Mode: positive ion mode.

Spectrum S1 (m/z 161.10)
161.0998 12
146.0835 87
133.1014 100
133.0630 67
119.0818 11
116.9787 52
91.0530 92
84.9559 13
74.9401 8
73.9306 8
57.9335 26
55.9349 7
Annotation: Unassigned. RT = 769 s

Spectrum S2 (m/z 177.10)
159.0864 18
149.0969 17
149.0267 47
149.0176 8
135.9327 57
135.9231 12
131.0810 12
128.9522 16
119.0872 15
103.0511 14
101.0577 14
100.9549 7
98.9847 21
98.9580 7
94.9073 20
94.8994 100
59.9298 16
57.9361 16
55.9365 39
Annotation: Reads as inorganic or metal-containing ion. This scan alone may not settle the call. RT = 769 s

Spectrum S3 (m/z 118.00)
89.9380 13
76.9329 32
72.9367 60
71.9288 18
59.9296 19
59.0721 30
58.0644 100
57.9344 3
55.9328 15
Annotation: Reads as inorganic or metal-containing ion. RT = 769 s

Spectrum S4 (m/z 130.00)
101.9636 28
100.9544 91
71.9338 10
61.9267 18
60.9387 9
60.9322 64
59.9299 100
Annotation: Reads as inorganic or metal-containing ion. RT = 769 s

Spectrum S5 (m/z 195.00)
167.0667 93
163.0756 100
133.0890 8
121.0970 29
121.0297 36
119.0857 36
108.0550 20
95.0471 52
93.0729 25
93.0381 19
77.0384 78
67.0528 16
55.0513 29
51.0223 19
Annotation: Unassigned. RT = 769 s

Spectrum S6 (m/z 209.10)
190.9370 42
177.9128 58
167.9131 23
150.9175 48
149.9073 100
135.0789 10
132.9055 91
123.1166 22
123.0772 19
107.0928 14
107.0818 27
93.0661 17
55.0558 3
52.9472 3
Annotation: Reads as inorganic or metal-containing ion. RT = 770 s

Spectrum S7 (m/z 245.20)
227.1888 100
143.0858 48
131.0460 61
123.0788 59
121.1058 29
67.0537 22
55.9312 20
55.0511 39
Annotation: Reads as inorganic or metal-containing ion. This scan alone may not settle the call. RT = 770 s

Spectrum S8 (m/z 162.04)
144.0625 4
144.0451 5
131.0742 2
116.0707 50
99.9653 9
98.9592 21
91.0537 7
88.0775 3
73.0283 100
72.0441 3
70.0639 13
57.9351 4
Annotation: Unknown. RT = 770 s

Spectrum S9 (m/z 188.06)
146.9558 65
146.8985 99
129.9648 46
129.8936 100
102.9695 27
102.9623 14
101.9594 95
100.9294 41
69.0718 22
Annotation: Reads as inorganic or metal-containing ion. This scan alone may not settle the call. RT = 770 s

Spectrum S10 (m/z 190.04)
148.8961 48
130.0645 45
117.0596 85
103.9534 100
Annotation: Reads as inorganic or metal-containing ion. This scan alone may not settle the call. RT = 770 s

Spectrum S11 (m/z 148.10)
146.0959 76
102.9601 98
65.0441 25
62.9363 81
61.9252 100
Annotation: Reads as inorganic or metal-containing ion. This scan alone may not settle the call. RT = 771 s

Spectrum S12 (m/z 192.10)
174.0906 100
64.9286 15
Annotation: Reads as inorganic or metal-containing ion. This scan alone may not settle the call. RT = 771 s

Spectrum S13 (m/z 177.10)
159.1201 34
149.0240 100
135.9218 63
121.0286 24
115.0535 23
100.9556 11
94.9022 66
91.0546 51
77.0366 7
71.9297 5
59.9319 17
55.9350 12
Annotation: Reads as inorganic or metal-containing ion. This scan alone may not settle the call. RT = 771 s

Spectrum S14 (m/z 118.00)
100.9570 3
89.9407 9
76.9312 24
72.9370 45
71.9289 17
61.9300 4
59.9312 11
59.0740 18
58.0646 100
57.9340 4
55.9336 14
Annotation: Reads as inorganic or metal-containing ion. RT = 771 s

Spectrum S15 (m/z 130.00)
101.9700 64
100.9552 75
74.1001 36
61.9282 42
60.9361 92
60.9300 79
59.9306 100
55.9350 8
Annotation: Reads as inorganic or metal-containing ion. RT = 772 s

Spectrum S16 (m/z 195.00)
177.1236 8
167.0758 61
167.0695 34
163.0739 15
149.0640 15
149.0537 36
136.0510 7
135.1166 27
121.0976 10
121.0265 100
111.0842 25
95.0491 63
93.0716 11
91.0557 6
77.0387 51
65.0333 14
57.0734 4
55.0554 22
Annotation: Unknown. RT = 772 s

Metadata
Mass spectrometer: ABI Sciex 5600 TripleTOF
Preparation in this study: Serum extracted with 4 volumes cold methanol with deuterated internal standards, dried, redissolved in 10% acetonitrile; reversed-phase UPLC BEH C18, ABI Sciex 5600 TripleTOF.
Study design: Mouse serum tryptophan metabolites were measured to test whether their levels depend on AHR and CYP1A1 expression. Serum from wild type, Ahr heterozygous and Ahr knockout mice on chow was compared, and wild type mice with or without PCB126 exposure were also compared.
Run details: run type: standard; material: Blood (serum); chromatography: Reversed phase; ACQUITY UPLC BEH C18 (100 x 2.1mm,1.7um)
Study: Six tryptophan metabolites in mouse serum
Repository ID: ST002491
